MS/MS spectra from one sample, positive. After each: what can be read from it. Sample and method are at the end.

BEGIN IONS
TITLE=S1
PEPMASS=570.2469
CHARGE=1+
98.0602 54 C5H8NO+
99.0442 12 C5H7O2+
107.0857 8 C8H11+
109.0286 15 C6H5O2+
109.0650 10 C7H9O+
110.0966 13 C7H12N+
128.1072 15 C7H14NO+
136.0760 8 C8H10NO+
145.1014 7 C11H13+
150.0917 11 C9H12NO+
154.0866 24 C8H12NO2+
157.1015 8 C12H13+
173.0964 10 C12H13O+
173.1329 8 C13H17+
185.0965 11 C13H13O+
203.1071 7 C13H15O2+
208.1336 26 C12H18NO2+
239.1436 7 C17H19O+
268.1550 19 C14H22NO4+
279.1751 7 C20H23O+
297.1856 10 C20H25O2+
314.2122 9 C20H28NO2+
394.2383 29 C25H32NO3+
412.2489 100 C25H34NO4+
430.2592 44 C25H36NO5+
454.2592 8
492.2147 7 C25H35NO7P+ (loss of C2H6O3)
510.2246 74 C25H37NO8P+ (loss of C2H4O2)
END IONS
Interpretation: Best ion formula, uncertain: C27H41NO10P+. Another ion of the same compound would help confirm this. Confidence 0.81. RT 354 s.

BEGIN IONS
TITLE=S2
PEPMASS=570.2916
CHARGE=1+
86.0966 9 C5H12N+
98.0602 64 C5H8NO+
99.0442 14 C5H7O2+
107.0857 11 C8H11+
109.0286 15 C6H5O2+
109.0650 10 C7H9O+
110.0966 16 C7H12N+
119.0858 8 C9H11+
128.1072 17 C7H14NO+
133.1014 8
136.0759 10 C8H10NO+
145.1015 8 C11H13+
150.0917 12 C9H12NO+
154.0865 29 C8H12NO2+
157.1014 9 C12H13+
173.0964 10 C12H13O+
173.1329 9 C13H17+
185.0965 12 C13H13O+
208.1336 31 C12H18NO2+
239.1436 8 C17H19O+
268.1551 23 C14H22NO4+
279.1752 8 C20H23O+
297.1855 9 C20H25O2+
314.2120 9 C20H28NO2+
394.2381 27 C25H32NO3+
412.2487 100 C25H34NO4+
430.2591 44 C25H36NO5+
510.2244 64
END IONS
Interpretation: Likely formula C28H43NO11 ([M+H]+, ion C28H44NO11+). Confidence 0.71. RT 354 s.

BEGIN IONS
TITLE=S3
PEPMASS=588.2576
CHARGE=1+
83.0492 6 C5H7O+
98.0601 37 C5H8NO+
99.0441 13 C5H7O2+
107.0855 4 C8H11+
109.0285 15 C6H5O2+
109.0649 4 C7H9O+
110.0964 7 C7H12N+
128.1071 8 C7H14NO+
136.0758 6 C8H10NO+
150.0916 6 C9H12NO+
154.0863 20 C8H12NO2+
173.1326 8 C13H17+
185.0962 5 C13H13O+
208.1335 20 C12H18NO2+
268.1548 13 C14H22NO4+
297.1861 5 C20H25O2+
314.2121 6 C20H28NO2+
318.2070 11 C19H28NO3+
332.2224 39 C20H30NO3+
394.2384 18 C25H32NO3+
412.2489 100 C25H34NO4+
430.2594 27 C25H36NO5+
448.2695 6 C25H38NO6+
454.2592 6
470.1937 4 C22H33NO8P+
472.2696 6
510.2245 8 C25H37NO8P+ (loss of C2H6O3)
528.2348 27 C25H39NO9P+ (loss of C2H4O2)
END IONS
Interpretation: Likely formula C27H42NO11P ([M+H]+, ion C27H43NO11P+). Confidence 0.84. RT 356 s.

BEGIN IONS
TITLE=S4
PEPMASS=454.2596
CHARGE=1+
69.0699 15 C5H9+
95.0492 10 C6H7O+
98.0600 74 C5H8NO+
99.0440 74 C5H7O2+
109.0648 40 C7H9O+
110.0964 74 C7H12N+
111.0805 10 C7H11O+
126.0913 36 C7H12NO+
128.1070 100 C7H14NO+
145.1012 11 C11H13+
150.0914 17 C9H12NO+
154.0863 35 C8H12NO2+
157.1012 10 C12H13+
170.1177 16 C9H16NO2+
173.0962 50 C12H13O+
180.1384 16 C11H18NO+
185.0962 21 C13H13O+
187.1119 21 C13H15O+
208.1333 75 C12H18NO2+
225.1276 11 C16H17O+
239.1434 10 C17H19O+
268.1545 51 C14H22NO4+
279.1743 12 C20H23O+
297.1853 14 C20H25O2+
314.2115 31 C20H28NO2+
376.2140 21
394.2302 43
454.2532 21
END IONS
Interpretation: Likely formula C27H39NO7 ([M+H-2H2O]+, ion C27H36NO5+). Confidence 0.75. RT 355 s.
Structure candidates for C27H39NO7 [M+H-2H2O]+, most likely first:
- C=C1CC2(CO2)C(O)C(C=CC(C)=CCC2OC(C)C(NC(=O)C=CC(C)OC(C)=O)CC2C)O1, p=0.32
- other, p=0.68

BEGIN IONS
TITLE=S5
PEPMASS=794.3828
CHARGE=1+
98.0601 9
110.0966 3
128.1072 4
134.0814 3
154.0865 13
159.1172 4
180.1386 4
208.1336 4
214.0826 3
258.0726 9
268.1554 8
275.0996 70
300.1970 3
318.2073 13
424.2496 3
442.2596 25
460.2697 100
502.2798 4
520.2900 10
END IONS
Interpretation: By mass alone: 154.0865 C8H12NO2+, 98.0601 C5H8NO+. No confident formula. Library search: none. RT 353 s.

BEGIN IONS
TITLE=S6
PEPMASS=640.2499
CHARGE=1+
98.0599 8 C5H8NO+
265.0089 32
266.0124 9
316.2277 6 C20H30NO2+
317.2309 15
338.2100 9
339.2128 22
341.1917 8
351.2129 4
377.2288 5 C20H34NaO5+
395.2397 6 C20H36NaO6+
398.2314 27
399.2346 100 C19H36NaO7+
400.2104 4
401.2138 10 C18H34NaO8+
413.2144 8 C19H34NaO8+
421.2553 16 C22H38NaO6+
437.2496 5 C22H38NaO7+
439.2664 5 C22H40NaO7+
455.2602 10 C22H40NaO8+
465.2446 11
481.2762 9 C24H42NaO8+
483.2550 16 C23H40NaO9+
525.2647 10
535.2260 4
543.2761 28
581.2333 9
623.2407 5
END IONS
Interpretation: Best ion formula, uncertain: C30H44KNNaO10+. Another ion of the same compound would help confirm this. Confidence 0.81. RT 357 s.

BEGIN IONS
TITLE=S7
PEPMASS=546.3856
87.0440 14 C4H7O2+
89.0597 100 C4H9O2+
101.0597 15 C5H9O2+
103.0754 30 C5H11O2+
133.0861 37
147.1018 23 C7H15O3+
161.1176 5 C8H17O3+
177.1127 3
191.1284 9 C9H19O4+
205.1441 6 C10H21O4+
249.1707 4
END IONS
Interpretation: Likely formula C25H52O11 ([M+NH4]+, ion C25H56NO11+). Likely class: Organooxygen compounds. Confidence 0.88. RT 356 s.
Structure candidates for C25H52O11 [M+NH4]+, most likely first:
- CC(CO)OCC(C)OCC(C)OCC(C)OCC(C)OCCOCCOCCOCCOCCO (in silico), p=0.11
- CC(O)COC(C)COC(C)COC(C)COC(C)COCCOCCOCCOCCOCCO (in silico), p=0.05
- other, p=0.84

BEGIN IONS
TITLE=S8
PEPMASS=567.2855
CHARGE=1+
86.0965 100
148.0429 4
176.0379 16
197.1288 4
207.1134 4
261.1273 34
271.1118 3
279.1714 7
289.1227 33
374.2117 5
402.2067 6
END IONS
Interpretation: By mass alone: 86.0965 C5H12N+. Candidate ion formulas, none certain: C27H43N4O7S+ (score 0.17, explains 100%). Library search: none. RT 355 s.

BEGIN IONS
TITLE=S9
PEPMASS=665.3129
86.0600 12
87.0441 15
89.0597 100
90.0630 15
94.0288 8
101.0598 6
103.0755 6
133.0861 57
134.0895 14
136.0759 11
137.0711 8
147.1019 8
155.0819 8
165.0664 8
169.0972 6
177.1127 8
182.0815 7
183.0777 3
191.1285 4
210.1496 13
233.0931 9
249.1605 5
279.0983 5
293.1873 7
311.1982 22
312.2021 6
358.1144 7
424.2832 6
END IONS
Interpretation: By mass alone: 169.0972 C8H13N2O2+, 155.0819 C7H11N2O2+, 147.1019 C7H15O3+, 137.0711 C7H9N2O+, 136.0759 C8H10NO+, 103.0755 C5H11O2+, 101.0598 C5H9O2+, 94.0288 C5H4NO+, 89.0597 C4H9O2+, 87.0441 C4H7O2+, 86.0600 C4H8NO+. No confident formula. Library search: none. RT 352 s.

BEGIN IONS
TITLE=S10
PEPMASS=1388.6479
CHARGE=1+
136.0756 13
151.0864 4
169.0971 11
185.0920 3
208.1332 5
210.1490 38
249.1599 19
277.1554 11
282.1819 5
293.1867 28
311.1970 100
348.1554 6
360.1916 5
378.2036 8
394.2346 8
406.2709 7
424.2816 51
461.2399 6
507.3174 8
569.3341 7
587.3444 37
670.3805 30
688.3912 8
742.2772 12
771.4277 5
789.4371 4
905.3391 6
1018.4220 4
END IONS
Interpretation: By mass alone: 169.0971 C8H13N2O2+, 136.0756 C8H10NO+. No confident formula. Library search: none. RT 352 s.

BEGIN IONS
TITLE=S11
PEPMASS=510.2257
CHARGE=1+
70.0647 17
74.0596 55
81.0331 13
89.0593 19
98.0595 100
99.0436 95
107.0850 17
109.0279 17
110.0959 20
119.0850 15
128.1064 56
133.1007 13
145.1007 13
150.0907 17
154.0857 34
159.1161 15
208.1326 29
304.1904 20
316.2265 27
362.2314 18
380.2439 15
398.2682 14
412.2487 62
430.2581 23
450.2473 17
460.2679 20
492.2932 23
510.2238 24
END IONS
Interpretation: Losses from the precursor: HPO3 to 430.2581, H3PO4 to 412.2487. By mass alone: 145.1007 C11H13+, 119.0850 C9H11+, 110.0959 C7H12N+, 107.0850 C8H11+, 89.0593 C4H9O2+, 74.0596 C3H8NO+, 70.0647 C4H8N+. Candidate ion formulas, none certain: C25H37NO8P+ (score 0.19, explains 92%). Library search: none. RT 356 s.

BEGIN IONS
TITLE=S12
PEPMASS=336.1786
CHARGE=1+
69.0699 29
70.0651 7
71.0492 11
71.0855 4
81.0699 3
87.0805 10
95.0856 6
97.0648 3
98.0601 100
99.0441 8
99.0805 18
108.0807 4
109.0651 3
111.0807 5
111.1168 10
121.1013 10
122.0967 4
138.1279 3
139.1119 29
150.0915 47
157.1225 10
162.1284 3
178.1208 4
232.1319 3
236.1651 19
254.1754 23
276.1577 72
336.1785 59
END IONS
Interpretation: Losses from the precursor: C2H4O2 to 276.1577. By mass alone: 157.1225 C9H17O2+, 150.0915 C9H12NO+, 139.1119 C9H15O+, 121.1013 C9H13+, 111.1168 C8H15+, 111.0807 C7H11O+, 99.0805 C6H11O+, 99.0441 C5H7O2+, 98.0601 C5H8NO+, 95.0856 C7H11+, 87.0805 C5H11O+, 71.0492 C4H7O+, 70.0651 C4H8N+, 69.0699 C5H9+. Candidate ion formulas, none certain: C16H27NNaO5+ (score 0.10, explains 100%). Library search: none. RT 354 s.

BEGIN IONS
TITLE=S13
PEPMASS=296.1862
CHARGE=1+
57.0335 18 C3H5O+
69.0698 6 C5H9+
70.0651 26 C4H8N+
71.0491 12 C4H7O+
81.0335 3
81.0699 5 C6H9+
83.0855 5 C6H11+
93.0699 5 C7H9+
95.0855 8 C7H11+
97.0648 4 C6H9O+
98.0600 79 C5H8NO+
99.0440 100 C5H7O2+
108.0808 3
110.0964 3
111.0805 9 C7H11O+
116.0707 4
121.1012 11 C9H13+
122.0964 18 C8H12N+
138.1279 15 C9H16N+
139.1118 75 C9H15O+
150.0915 26 C9H12NO+
156.1384 25 C9H18NO+
236.1647 7 C14H22NO2+ (loss of C2H4O2)
254.1755 4 C14H24NO3+ (loss of C2H2O)
296.1863 11 precursor
END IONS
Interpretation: Best ion formula, uncertain: C16H26NO4+. Confidence 0.84. RT 354 s.

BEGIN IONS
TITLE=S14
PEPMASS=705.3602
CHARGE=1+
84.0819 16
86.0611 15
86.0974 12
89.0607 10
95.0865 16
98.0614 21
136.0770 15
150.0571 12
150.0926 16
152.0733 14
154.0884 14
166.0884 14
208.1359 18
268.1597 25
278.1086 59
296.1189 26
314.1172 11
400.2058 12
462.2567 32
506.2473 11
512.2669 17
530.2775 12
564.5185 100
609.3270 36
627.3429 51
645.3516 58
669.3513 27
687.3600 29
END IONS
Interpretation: Best ion formula, uncertain: C35H50N6NaO8+. Another ion of the same compound would help confirm this. RT 353 s.

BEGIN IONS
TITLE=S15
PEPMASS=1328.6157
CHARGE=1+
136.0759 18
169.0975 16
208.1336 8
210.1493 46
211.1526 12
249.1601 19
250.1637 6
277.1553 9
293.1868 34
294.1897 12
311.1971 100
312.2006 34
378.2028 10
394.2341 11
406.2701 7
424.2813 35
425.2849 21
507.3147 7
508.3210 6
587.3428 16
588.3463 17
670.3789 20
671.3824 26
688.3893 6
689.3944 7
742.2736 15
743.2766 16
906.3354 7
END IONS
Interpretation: By mass alone: 169.0975 C8H13N2O2+, 136.0759 C8H10NO+. No confident formula. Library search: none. RT 352 s.

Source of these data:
Species: Burkholderia
Acquired on: Orbitrap ID-X
Method: Orbitrap ID-X LC-MS/MS
Extract: XAD resin
Dataset: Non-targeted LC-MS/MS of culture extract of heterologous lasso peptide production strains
